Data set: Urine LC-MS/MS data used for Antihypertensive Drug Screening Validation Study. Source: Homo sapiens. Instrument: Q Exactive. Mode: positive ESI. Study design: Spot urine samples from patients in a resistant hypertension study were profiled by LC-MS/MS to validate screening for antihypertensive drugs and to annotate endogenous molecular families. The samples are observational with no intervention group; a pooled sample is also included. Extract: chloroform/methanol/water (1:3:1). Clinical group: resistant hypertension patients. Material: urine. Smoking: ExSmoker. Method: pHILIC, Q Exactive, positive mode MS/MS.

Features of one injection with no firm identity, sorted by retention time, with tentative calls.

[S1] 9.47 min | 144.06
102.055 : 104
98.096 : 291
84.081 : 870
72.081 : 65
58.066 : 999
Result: By mass alone: 84.081 C5H10N+, 58.066 C3H8N+.

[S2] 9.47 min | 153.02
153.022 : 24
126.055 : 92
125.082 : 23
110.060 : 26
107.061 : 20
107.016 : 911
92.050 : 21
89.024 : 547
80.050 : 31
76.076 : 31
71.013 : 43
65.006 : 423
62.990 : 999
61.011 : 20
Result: By mass alone: 89.024 C3H5O3+.

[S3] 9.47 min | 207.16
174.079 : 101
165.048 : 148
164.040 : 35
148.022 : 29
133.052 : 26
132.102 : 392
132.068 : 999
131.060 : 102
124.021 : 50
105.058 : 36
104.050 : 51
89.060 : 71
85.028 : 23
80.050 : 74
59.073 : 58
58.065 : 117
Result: By mass alone: 132.102 C6H14NO2+, 104.050 C7H6N+, 89.060 C4H9O2+, 80.050 C5H6N+, 58.065 C3H8N+.
